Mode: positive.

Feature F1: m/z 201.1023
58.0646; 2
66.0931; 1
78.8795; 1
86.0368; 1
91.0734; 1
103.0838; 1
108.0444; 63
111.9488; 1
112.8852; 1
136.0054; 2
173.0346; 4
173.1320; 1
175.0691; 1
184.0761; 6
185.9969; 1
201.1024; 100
C12H13N2O+; most likely C12H12N2O as [M+H]+. No structure assigned. This scan alone may not settle the call. Retention 60.8 min.
Chance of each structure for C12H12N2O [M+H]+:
0.20 4,4`-Oxydianiline, Nc1ccc(Oc2ccc(N)cc2)cc1
0.80 none of these
Peak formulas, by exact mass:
m/z 108.0444 C6H6NO+ loss of C6H7N
m/z 184.0761 C12H10NO+ loss of NH3
m/z 201.1024 precursor

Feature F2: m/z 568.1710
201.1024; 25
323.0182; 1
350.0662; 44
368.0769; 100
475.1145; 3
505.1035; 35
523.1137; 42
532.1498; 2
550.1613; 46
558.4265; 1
Losses from the precursor: H2O to 550.1613, C2H7N to 523.1137. Formula candidates: C31H26N3O8+ 0.26. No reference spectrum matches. Retention 61.7 min.

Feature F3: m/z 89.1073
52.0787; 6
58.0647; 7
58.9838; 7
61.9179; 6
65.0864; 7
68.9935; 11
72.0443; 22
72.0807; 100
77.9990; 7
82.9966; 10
[M+H]+ of C4H12N2; best candidate, uncertain: Putrescine, NCCCCN. Class: Organonitrogen compounds. Retention 62.1 min.
Chance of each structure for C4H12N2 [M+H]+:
0.58 Putrescine, NCCCCN
0.42 none of these
Peak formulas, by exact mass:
m/z 58.0647 C3H8N+ loss of CH5N
m/z 72.0807 C4H10N+ loss of NH3

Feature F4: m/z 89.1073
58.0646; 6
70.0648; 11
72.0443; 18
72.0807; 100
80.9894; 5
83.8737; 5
[M+H]+ of C4H12N2; a weak lead is Putrescine, NCCCCN or something close to it. Class: Organonitrogen compounds. Retention 62.6 min.
Chance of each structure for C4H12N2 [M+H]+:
0.45 Putrescine, NCCCCN
0.55 none of these
Peak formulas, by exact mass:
m/z 58.0646 C3H8N+ loss of CH5N
m/z 72.0807 C4H10N+ loss of NH3

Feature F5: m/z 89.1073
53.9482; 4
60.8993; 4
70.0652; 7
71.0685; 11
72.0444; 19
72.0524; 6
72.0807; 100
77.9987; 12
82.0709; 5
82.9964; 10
[M+H]+ of C4H12N2; best candidate, uncertain: Putrescine, NCCCCN. Class: Organonitrogen compounds. Retention 63.2 min.
Chance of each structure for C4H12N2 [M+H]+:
0.59 Putrescine, NCCCCN
0.41 none of these
Peak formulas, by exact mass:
m/z 72.0807 C4H10N+ loss of NH3

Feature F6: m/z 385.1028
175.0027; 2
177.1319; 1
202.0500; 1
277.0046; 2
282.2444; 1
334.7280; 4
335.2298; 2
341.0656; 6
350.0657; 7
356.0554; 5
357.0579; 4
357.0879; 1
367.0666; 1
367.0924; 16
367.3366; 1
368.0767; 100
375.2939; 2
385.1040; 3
Best ion formula, uncertain: C19H17N2O7+. Retention 63.8 min.
Chance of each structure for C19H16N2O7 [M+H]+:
0.48 NC(=O)C1=C(O)C2(O)C(=O)c3c(cc4cccc(O)c4c3O)CC2C(N)C1=O
0.52 none of these
Peak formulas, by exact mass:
m/z 341.0656 C18H13O7+ loss of CH4N2
m/z 350.0657 C19H12NO6+ loss of H2O + NH3
m/z 367.0924 C19H15N2O6+ loss of H2O
m/z 368.0767 C19H14NO7+ loss of NH3
m/z 385.1040 precursor

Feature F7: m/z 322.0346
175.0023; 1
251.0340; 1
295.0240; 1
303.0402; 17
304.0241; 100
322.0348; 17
Losses from the precursor: H2O to 304.0241. Formula candidates: C12H13NNaO6S+ 0.11. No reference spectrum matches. Retention 66.8 min.

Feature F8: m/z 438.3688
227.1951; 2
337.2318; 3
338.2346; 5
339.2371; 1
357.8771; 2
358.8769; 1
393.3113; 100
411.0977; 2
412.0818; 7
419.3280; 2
Losses from the precursor: C2H7N to 393.3113. Formula candidates: C25H48N3O3+ 0.11. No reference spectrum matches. Retention 69.0 min.

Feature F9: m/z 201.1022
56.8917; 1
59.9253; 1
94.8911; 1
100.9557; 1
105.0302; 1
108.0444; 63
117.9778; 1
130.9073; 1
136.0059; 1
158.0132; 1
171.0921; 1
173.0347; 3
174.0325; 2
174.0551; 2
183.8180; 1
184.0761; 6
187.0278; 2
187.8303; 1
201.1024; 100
[M+H]+ of C12H12N2O; best candidate, uncertain: 4,4`-Oxydianiline, Nc1ccc(Oc2ccc(N)cc2)cc1. Class: Benzene and substituted derivatives. This scan alone may not settle the call. Retention 69.3 min.
Chance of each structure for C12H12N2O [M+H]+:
0.51 4,4`-Oxydianiline, Nc1ccc(Oc2ccc(N)cc2)cc1
0.49 none of these
Peak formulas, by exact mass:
m/z 108.0444 C6H6NO+ loss of C6H7N
m/z 184.0761 C12H10NO+ loss of NH3
m/z 201.1024 precursor

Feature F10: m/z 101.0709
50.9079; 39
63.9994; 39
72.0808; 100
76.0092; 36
C4H9N2O+; most likely C4H8N2O as [M+H]+. No structure assigned. Retention 69.5 min.

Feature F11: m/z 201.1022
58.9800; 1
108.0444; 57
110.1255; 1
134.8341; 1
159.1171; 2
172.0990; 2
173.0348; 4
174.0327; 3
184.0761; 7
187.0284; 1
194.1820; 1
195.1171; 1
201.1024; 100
[M+H]+ of C12H12N2O; best candidate, uncertain: 4,4`-Oxydianiline, Nc1ccc(Oc2ccc(N)cc2)cc1. This spectrum alone may not be enough to confirm it. Retention 69.8 min.
Chance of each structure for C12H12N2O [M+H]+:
0.65 4,4`-Oxydianiline, Nc1ccc(Oc2ccc(N)cc2)cc1
0.35 none of these
Peak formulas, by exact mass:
m/z 108.0444 C6H6NO+ loss of C6H7N
m/z 184.0761 C12H10NO+ loss of NH3
m/z 201.1024 precursor

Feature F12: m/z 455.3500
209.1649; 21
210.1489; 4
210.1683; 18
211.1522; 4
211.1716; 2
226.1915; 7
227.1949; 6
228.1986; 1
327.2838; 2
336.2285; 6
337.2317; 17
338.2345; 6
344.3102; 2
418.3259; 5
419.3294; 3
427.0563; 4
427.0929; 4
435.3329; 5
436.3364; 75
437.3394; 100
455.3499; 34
Best ion formula, uncertain: C24H45N4O4+. What was isolated is the M+2 isotope of that ion. Retention 72.9 min.

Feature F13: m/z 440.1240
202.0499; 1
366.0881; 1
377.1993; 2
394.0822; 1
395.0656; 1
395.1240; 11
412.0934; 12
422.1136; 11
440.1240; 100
C25H18N3O5+; most likely C25H17N3O5 as [M+H]+. No structure assigned. Retention 73.6 min.
Peak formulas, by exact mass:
m/z 202.0499 C11H8NO3+
m/z 366.0881 C22H12N3O3+ loss of C3H6O2
m/z 394.0822 C23H12N3O4+ loss of C2H6O
m/z 395.1240 C24H17N3O3+•
m/z 412.0934 C23H14N3O5+ loss of C2H4
m/z 422.1136 C25H16N3O4+ loss of H2O
m/z 440.1240 precursor

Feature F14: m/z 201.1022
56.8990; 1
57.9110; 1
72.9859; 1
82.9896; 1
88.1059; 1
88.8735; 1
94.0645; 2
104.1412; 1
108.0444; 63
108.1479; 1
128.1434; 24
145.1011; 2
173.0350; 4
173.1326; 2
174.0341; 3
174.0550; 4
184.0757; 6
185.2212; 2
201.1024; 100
[M+H]+ of C12H12N2O; probably 4,4`-Oxydianiline, Nc1ccc(Oc2ccc(N)cc2)cc1 or a near isomer. Class: Benzene and substituted derivatives. Retention 76.8 min.
Chance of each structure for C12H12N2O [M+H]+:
0.45 4,4`-Oxydianiline, Nc1ccc(Oc2ccc(N)cc2)cc1
0.55 none of these
Peak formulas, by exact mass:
m/z 108.0444 C6H6NO+ loss of C6H7N
m/z 184.0757 C12H10NO+ loss of NH3
m/z 201.1024 precursor

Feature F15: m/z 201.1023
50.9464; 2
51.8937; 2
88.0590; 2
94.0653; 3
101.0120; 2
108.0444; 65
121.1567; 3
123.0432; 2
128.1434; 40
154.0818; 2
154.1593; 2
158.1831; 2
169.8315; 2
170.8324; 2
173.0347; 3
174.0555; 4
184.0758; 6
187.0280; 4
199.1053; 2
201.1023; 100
[M+H]+ of C12H12N2O; best candidate, uncertain: 4,4`-Oxydianiline, Nc1ccc(Oc2ccc(N)cc2)cc1. This spectrum alone may not be enough to confirm it. Retention 77.4 min.
Chance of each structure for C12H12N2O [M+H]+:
0.64 4,4`-Oxydianiline, Nc1ccc(Oc2ccc(N)cc2)cc1
0.36 none of these
Peak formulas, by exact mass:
m/z 94.0653 C6H8N+
m/z 108.0444 C6H6NO+ loss of C6H7N
m/z 184.0758 C12H10NO+ loss of NH3
m/z 201.1023 precursor

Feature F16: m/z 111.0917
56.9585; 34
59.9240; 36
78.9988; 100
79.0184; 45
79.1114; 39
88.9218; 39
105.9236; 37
Best ion formula, uncertain: C6H11N2+. Much of the strong signal is not assigned to this ion. Retention 77.9 min.

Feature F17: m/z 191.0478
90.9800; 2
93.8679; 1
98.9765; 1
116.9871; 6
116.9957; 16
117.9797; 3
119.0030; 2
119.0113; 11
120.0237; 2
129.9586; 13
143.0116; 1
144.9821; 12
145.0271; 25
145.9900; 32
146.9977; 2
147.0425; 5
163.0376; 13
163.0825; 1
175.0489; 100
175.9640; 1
Reads as metal adduct ion. Retention 81.6 min.

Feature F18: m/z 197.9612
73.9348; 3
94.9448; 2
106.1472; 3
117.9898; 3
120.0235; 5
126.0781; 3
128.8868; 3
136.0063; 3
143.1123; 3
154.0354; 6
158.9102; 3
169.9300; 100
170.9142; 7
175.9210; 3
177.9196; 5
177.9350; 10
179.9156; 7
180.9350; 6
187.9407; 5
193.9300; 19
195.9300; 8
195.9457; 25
Reads as inorganic or metal-containing ion. Retention 82.2 min.

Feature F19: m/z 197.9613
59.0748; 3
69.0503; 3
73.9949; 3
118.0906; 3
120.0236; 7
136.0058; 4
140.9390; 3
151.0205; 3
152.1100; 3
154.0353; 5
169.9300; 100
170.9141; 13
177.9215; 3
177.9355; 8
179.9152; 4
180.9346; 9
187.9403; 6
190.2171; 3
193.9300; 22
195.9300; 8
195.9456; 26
Reads as inorganic or metal-containing ion. Retention 82.7 min.

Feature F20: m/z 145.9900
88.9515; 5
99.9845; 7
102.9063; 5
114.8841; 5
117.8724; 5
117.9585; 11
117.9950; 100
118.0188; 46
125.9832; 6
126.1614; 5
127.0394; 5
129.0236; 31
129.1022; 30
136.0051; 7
Losses from the precursor: CO to 117.9950, C2H4 to 117.9585. No confident formula. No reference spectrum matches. Retention 83.3 min.

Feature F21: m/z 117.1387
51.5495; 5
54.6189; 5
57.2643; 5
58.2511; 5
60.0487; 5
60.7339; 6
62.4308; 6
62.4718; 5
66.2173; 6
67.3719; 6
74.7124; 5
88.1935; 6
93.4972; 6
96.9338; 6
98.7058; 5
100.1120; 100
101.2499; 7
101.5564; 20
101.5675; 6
C6H17N2+; most likely C6H16N2 as [M+H]+. No structure assigned. Class: Organonitrogen compounds. Retention 83.7 min.
Chance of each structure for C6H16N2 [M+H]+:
0.29 1,6-Hexanediamine, NCCCCCCN
0.07 2-propan-2-ylpropane-1,3-diamine, CC(C)C(CN)CN
0.05 N',N'-diethylethane-1,2-diamine, CCN(CC)CCN
0.59 none of these
Peak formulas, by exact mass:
m/z 100.1120 C6H14N+ loss of NH3

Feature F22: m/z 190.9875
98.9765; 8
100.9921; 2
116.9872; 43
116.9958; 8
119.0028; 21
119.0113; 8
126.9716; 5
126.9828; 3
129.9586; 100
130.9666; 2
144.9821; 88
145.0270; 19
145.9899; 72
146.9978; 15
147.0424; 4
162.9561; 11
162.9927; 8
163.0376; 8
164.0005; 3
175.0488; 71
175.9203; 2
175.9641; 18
Reads as iron adduct ion (FeC4H9NO4+). Retention 84.8 min.

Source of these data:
Source given for the study: environmental samples
Instrument: LTQ Orbitrap Velos Pro
Preparation in this study: Filtered stream water, nano-HPLC on in-house C18 column (ACN/water/formic acid gradient), LTQ Orbitrap Velos Pro, positive ESI, data-dependent top 5 CID MS2.
Material: stream water
Treatment: DBNPA biocide
Microcosm type: abiotic
Setting: Alex Branch stream
Health: hydraulic fracturing impacted
Time: day 28
Data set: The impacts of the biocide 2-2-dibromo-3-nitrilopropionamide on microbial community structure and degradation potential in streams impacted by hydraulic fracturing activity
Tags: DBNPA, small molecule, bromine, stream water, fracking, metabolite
